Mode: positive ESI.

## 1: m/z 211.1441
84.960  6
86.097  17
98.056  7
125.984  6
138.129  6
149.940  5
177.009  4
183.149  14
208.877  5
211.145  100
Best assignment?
Neutral losses: CO to 183.149. Retention time: 750 s.

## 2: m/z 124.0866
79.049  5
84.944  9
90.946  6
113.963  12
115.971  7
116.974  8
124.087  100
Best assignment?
Likely formula C6H9N3 ([M+H]+, ion C6H10N3+). Retention time: 706 s.

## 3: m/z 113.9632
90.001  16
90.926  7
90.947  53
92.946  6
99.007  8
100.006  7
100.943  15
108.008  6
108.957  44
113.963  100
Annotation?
Likely inorganic or metal-containing ion. Confidence 0.80. Retention time: 694 s.

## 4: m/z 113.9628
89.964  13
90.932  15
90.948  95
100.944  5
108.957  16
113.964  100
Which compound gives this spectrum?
Probably not a sample metabolite as such: iron adduct ion, FeC2H4NO+. This scan alone may not settle the call. Confidence 0.90. Retention time: 750 s.

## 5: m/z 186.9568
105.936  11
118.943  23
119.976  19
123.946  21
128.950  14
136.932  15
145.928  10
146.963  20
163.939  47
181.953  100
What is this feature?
Ion formula probably C4H5Cl2O4+. This scan alone may not settle the call. Much of the strong signal is not assigned to this ion. Retention time: 648 s.

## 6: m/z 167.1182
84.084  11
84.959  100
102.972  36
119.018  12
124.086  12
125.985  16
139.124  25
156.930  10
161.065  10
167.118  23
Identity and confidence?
Ion formula probably C9H15N2O+. This scan alone may not settle the call. Much of the strong signal is not assigned to this ion. Retention time: 659 s.

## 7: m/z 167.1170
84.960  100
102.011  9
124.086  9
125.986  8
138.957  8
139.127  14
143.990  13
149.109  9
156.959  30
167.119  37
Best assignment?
Ion formula probably C9H15N2O+. This scan alone may not settle the call. Much of the strong signal is not assigned to this ion. Retention time: 655 s.

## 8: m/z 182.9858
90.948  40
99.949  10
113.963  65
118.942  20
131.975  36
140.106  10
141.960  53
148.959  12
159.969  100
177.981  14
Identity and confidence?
Likely inorganic or metal-containing ion. Confidence 0.80. Retention time: 673 s.

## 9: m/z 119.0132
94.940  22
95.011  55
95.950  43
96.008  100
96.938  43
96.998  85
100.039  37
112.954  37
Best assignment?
Likely inorganic or metal-containing ion. This scan alone may not settle the call. Confidence 0.74. Retention time: 695 s.

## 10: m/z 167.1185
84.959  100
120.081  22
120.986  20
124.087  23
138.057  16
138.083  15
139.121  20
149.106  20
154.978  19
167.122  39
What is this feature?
Ion formula probably C9H15N2O+. This scan alone may not settle the call. Much of the strong signal is not assigned to this ion. Retention time: 645 s.

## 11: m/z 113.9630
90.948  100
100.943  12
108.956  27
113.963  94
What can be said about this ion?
Likely inorganic or metal-containing ion. Confidence 0.80. Retention time: 758 s.

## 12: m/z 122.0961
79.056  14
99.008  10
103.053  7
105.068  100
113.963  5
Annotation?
The ion is C8H12N+. This scan alone may not settle the call. Retention time: 734 s.

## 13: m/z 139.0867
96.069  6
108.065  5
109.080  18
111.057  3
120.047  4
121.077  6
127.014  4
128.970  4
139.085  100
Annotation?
The ion is C7H11N2O+. This scan alone may not settle the call. Retention time: 655 s.

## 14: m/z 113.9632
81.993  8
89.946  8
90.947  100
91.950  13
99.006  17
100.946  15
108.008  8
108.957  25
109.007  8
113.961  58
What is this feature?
Likely inorganic or metal-containing ion. Confidence 0.80. Retention time: 693 s.

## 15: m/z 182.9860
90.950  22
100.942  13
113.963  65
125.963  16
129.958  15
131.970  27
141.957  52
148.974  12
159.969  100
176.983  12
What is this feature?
Likely inorganic or metal-containing ion. This scan alone may not settle the call. Confidence 0.78. Retention time: 676 s.

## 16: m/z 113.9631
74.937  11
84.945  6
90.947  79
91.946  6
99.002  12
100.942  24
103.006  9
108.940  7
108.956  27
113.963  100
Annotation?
Likely inorganic or metal-containing ion. Confidence 0.80. Retention time: 750 s.

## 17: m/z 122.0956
79.055  5 <C6H7+>
88.024  14
90.940  4
105.070  100 <C8H9+>
108.960  6
117.957  11
120.067  6
122.097  11 <C8H12N+ precursor>
What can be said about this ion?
The ion is C8H12N+. Class: Benzene and substituted derivatives. This scan alone may not settle the call. Confidence 0.96. Retention time: 749 s.

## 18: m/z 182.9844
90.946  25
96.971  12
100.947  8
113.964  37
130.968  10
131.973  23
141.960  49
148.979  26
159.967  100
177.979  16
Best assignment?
Likely inorganic or metal-containing ion. This scan alone may not settle the call. Confidence 0.78. Retention time: 754 s.

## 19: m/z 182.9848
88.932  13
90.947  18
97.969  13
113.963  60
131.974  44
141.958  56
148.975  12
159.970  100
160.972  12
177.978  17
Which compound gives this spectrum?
Likely inorganic or metal-containing ion. Confidence 0.80. Retention time: 759 s.

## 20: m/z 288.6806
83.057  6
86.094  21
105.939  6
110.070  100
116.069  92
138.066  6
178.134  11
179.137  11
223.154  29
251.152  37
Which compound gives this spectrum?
No confident match or formula. Retention time: 671 s.

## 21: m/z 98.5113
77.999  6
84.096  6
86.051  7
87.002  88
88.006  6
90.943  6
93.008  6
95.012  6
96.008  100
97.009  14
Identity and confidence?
No annotation. Retention time: 753 s.

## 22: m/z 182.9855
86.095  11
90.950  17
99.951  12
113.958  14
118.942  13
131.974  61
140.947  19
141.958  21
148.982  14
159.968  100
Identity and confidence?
Likely inorganic or metal-containing ion. This scan alone may not settle the call. Confidence 0.78. Retention time: 666 s.

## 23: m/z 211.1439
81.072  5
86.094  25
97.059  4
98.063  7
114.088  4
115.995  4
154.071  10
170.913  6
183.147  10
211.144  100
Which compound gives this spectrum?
The ion is C11H19N2O2+. Retention time: 748 s.

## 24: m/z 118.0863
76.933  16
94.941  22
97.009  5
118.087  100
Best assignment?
The ion is C5H12NO2+. This scan alone may not settle the call. Retention time: 704 s.

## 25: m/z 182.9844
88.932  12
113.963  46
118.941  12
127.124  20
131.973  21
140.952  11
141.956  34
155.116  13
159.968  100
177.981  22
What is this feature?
Likely inorganic or metal-containing ion. This scan alone may not settle the call. Confidence 0.78. Retention time: 675 s.

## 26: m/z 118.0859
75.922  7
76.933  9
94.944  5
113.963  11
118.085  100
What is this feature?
The ion is C5H12NO2+. Retention time: 701 s.

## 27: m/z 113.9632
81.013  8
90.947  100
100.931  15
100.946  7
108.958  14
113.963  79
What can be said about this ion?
Probably not a sample metabolite as such: iron adduct ion, FeC2H4NO+. This scan alone may not settle the call. Confidence 0.95. Retention time: 673 s.

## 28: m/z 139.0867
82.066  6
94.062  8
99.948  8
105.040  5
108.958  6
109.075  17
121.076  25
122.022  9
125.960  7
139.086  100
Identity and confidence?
Likely formula C7H10N2O ([M+H]+, ion C7H11N2O+). Retention time: 653 s.

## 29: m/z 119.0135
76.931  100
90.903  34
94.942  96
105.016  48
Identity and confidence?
Likely inorganic or metal-containing ion. Confidence 0.80. Retention time: 696 s.

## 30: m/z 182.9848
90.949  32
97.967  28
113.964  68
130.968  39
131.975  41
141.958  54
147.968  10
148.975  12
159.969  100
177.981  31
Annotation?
Likely inorganic or metal-containing ion. This scan alone may not settle the call. Confidence 0.78. Retention time: 758 s.

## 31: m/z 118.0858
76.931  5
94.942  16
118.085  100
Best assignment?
Ion formula probably C5H12NO2+. Retention time: 735 s.

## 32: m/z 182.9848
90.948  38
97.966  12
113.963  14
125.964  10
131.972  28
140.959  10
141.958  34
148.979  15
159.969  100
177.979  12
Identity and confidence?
Likely inorganic or metal-containing ion. Confidence 0.80. Retention time: 755 s.

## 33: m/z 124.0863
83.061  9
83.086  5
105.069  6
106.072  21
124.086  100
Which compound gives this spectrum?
The ion is C6H10N3+. This scan alone may not settle the call. Retention time: 707 s.

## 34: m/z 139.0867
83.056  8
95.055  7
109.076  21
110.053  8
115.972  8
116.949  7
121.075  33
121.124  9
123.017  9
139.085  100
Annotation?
Likely formula C7H10N2O ([M+H]+, ion C7H11N2O+). Retention time: 654 s.

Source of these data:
Species: Escherichia coli
Mass spectrometer: maXis 4G
Sample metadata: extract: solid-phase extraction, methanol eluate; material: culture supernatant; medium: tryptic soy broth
Data set: AMG Bloom Attack
Keywords: bacteria, cultures, bloom
MassIVE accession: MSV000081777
